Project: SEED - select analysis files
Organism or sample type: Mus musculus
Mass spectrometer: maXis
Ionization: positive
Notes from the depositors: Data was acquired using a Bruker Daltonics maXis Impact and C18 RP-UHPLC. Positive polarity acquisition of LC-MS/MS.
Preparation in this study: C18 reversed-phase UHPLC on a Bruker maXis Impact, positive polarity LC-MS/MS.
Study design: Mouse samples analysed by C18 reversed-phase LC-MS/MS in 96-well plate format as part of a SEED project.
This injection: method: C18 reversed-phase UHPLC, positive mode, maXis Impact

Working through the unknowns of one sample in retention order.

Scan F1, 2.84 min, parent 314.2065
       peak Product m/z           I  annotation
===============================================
          1    285.1367       27.71
          2    284.1281       15.94
          3    272.1717        8.50
          4    217.1516       12.56
          5    216.1011       31.86
          6    215.1382       14.01 C10H19N2O3+
          7    197.1284       12.48 C10H17N2O2+
          8    185.1069        7.24 C12H13N2+
          9    185.0827       22.91
         10    183.0952        9.01
         11    175.1181       13.94
         12    173.1286       18.31 C8H17N2O2+
         13    170.1369        8.62
         14    169.1323      100.00 C9H17N2O+
         15    162.0556       12.56  C9H8NO2+
         16    158.0916        7.95 C6H12N3O2+
         17    156.0756       15.36 C6H10N3O2+
         18    147.1137       12.21 C6H15N2O2+
         19    136.0755       30.40  C8H10NO+
         20    130.0860       22.52 C6H12NO2+
         21    129.1016       20.95 C6H13N2O+
         22    120.0800       32.37   C8H10N+
         23    110.0711       40.80   C5H8N3+
         24     86.0964       34.40   C5H12N+
         25     84.0803       21.73   C5H10N+
         26     84.0447       11.34   C4H6NO+
         27     72.0805       17.55   C4H10N+
         28     70.0659       67.77    C4H8N+
Interpretation: [M+H]+ of C15H27N3O4; a weak lead is Pro-Val-Val, CC(C)C(NC(=O)C(NC(=O)C1CCCN1)C(C)C)C(=O)O or something close to it. A better scan would help confirm this. Estimated probability 0.60.
Chance of each structure for C15H27N3O4 [M+H]+: Pro-Val-Val, CC(C)C(NC(=O)C(NC(=O)C1CCCN1)C(C)C)C(=O)O, p=0.60; other, p=0.40

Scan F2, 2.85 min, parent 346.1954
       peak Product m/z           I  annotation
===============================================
          1    289.1611       30.00
          2    272.1357       11.29
          3    251.1478       13.44 C11H23O6+
          4    229.1530        8.29 C11H21N2O3+
          5    229.1178       30.98 C10H17N2O4+
          6    215.1371        7.03 C10H19N2O3+
          7    213.0888        9.94
          8    201.1226       26.42 C9H17N2O3+
          9    199.1801       26.71 C11H23N2O+
         10    188.0693        7.20 C11H10NO2+
         11    185.0932        7.05
         12    183.1124       32.23 C9H15N2O2+
         13    175.1183       13.75
         14    162.0539        9.13  C9H8NO2+
         15    158.0928       23.23 C6H12N3O2+
         16    147.1118       10.35 C6H15N2O2+
         17    141.0652       10.93 C6H9N2O2+
         18    136.0736        8.90
         19    130.0860       10.47 C6H12NO2+
         20    129.1015       48.24 C6H13N2O+
         21    120.0790       11.92
         22    110.0699       23.35   C5H8N3+
         23    102.0540       13.49  C4H8NO2+
         24     86.0962      100.00   C5H12N+
         25     84.0802       25.32   C5H10N+
         26     84.0441       14.15   C4H6NO+
         27     72.0812       23.02   C4H10N+
         28     70.0652       17.53    C4H8N+
Interpretation: Likely formula C15H27N3O6 ([M+H]+, ion C15H28N3O6+). A better scan would help confirm this. Estimated probability 0.85.
Chance of each structure for C15H27N3O6 [M+H]+: Glu-Val-Val, CC(C)C(NC(=O)C(NC(=O)C(N)CCC(=O)O)C(C)C)C(=O)O, p=0.30; other, p=0.70

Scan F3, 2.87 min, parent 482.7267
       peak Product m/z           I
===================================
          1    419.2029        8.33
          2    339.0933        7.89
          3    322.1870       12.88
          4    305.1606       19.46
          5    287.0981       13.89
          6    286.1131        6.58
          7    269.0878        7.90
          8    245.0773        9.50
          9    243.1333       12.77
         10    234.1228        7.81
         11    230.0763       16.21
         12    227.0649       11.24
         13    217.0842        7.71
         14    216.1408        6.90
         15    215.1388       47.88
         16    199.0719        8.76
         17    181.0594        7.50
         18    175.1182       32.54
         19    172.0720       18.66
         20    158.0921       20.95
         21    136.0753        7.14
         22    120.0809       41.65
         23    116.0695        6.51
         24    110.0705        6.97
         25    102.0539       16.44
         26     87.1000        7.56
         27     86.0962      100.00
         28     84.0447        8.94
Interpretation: Fragments with one fitting formula: 120.0809 C8H10N+, 116.0695 C5H10NO2+, 102.0539 C4H8NO2+, 86.0962 C5H12N+, 84.0447 C4H6NO+. Often a marker: 120.0809 (phenylalanine immonium), 86.0962 (leucine or isoleucine immonium); isomers are possible. No formula scored well. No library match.

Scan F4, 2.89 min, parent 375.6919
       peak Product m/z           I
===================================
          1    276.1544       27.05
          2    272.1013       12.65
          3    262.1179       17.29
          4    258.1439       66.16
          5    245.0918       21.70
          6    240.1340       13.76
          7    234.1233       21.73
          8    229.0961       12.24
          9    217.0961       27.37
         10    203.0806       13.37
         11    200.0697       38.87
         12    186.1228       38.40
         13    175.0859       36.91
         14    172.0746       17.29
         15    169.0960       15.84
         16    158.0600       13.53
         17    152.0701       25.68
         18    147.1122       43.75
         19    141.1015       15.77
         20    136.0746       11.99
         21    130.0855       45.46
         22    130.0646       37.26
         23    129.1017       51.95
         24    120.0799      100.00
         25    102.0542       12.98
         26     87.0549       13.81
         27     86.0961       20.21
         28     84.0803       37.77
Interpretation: Fragments with one fitting formula: 130.0646 C9H8N+, 102.0542 C4H8NO2+, 87.0549 C3H7N2O+, 86.0961 C5H12N+, 84.0803 C5H10N+. Often a marker: 130.0646 (indole methylene), 86.0961 (leucine or isoleucine immonium), 84.0803 (lysine or pipecolate immonium); isomers are possible. No formula scored well. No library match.

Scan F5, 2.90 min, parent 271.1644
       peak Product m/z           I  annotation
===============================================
          1    271.1645      100.00 precursor
          2    253.1537        3.54 C13H21N2O3+
          3    175.1186        1.04
          4    172.0756        2.62 C11H10NO+
          5    171.1120        8.58 C8H15N2O2+
          6    155.0891        1.10
          7    154.0860       10.88 C8H12NO2+
          8    153.1010        1.52 C8H13N2O+
          9    152.0701        3.78 C8H10NO2+
         10    144.1017        5.98 C7H14NO2+
         11    138.0918        1.58  C8H12NO+
         12    137.0772        1.61
         13    136.0750       19.71  C8H10NO+
         14    126.0907        5.52  C7H12NO+
         15    120.0815        2.29   C8H10N+
         16    110.0704        2.71
         17    108.0803        6.14   C7H10N+
         18    101.0591        3.60   C5H9O2+
         19    100.0749        1.40  C5H10NO+
         20     98.0960        4.79   C6H12N+
         21     94.0648        6.59    C6H8N+
         22     91.0548        1.20     C7H7+
         23     86.0972        1.17   C5H12N+
         24     84.0802        1.35   C5H10N+
         25     83.0481        1.60    C5H7O+
         26     82.0652        1.91    C5H8N+
         27     81.0334        1.01    C5H5O+
         28     80.0492        1.12    C5H6N+
Interpretation: Likely formula C13H22N2O4 ([M+H]+, ion C13H23N2O4+). Estimated probability 0.78.
Chance of each structure for C13H22N2O4 [M+H]+: O=C(O)CCCCN=CCC=NCCCCC(=O)O (in silico), p=0.10; other, p=0.90

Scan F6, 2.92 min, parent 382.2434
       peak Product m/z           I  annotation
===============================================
          1    382.2440        3.65 precursor
          2    346.2224        1.80
          3    269.1602        2.16
          4    252.1516        2.09
          5    251.1491       18.86 C12H19N4O2+
          6    245.1849        1.85
          7    234.1226        1.86
          8    224.1572        5.74
          9    223.1545       48.39 C11H19N4O+
         10    206.1281        4.25 C11H16N3O+
         11    179.1360        3.80
         12    178.1330       32.23 C10H16N3+
         13    138.0655        5.52  C6H8N3O+
         14    111.0731        5.79
         15    110.0706      100.00   C5H8N3+
         16     95.0599        1.91
         17     93.0442        2.91
         18     86.0963        3.27
         19     83.0603        3.05
Interpretation: [M+H]+ of C18H31N5O4; a weak lead is CCC(C)C(NC(=O)C(NC(=O)C(N)Cc1cnc[nH]1)C(C)CC)C(=O)O or something close to it. Class: Polypeptides. Estimated probability 0.52.
Chance of each structure for C18H31N5O4 [M+H]+: CC(C)CC(NC(=O)C(CC(C)C)NC(=O)C(N)Cc1cnc[nH]1)C(=O)O, p=0.16; CCC(C)C(NC(=O)C(CC(C)C)NC(=O)C(N)Cc1cnc[nH]1)C(=O)O, p=0.08; CCC(C)C(NC(=O)C(NC(=O)C(N)Cc1cnc[nH]1)C(C)CC)C(=O)O, p=0.08; CCC(C)C(NC(=O)C(N)Cc1cnc[nH]1)C(=O)NC(CC(C)C)C(=O)O, p=0.06; other, p=0.62

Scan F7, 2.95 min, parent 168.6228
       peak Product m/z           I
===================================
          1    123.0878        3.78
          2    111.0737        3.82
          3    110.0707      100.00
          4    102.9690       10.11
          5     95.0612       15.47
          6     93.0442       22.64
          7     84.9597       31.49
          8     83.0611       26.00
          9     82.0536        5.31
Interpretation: No formula scored well. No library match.

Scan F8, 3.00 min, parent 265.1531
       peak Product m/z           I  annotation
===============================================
          1    170.0569        1.03
          2    166.0859       10.98 C9H12NO2+
          3    149.0586        1.35
          4    143.1161        1.69
          5    131.0486        1.96
          6    130.0852        2.33
          7    122.0880        1.00
          8    121.0833        9.10
          9    120.0798      100.00   C8H10N+
         10    119.0729        1.24
         11    116.0702       11.91 C5H10NO2+
         12    110.0707        4.23
         13    108.0795        1.03
         14    107.0478        1.86
         15    105.0454        1.17
         16    103.0530        9.75     C8H7+
         17     93.0694        1.43
         18     84.0806        3.19
         19     73.0839        2.62
         20     72.0810       34.23   C4H10N+
         21     70.0652        5.10    C4H8N+
Interpretation: Likely formula C14H20N2O3 ([M+H]+, ion C14H21N2O3+). Class: Carboxylic acids and derivatives. Estimated probability 0.98.
Chance of each structure for C14H20N2O3 [M+H]+: Valylphenylalanine, CC(C)C(N)C(=O)NC(Cc1ccccc1)C(=O)O, p=0.10; other, p=0.90
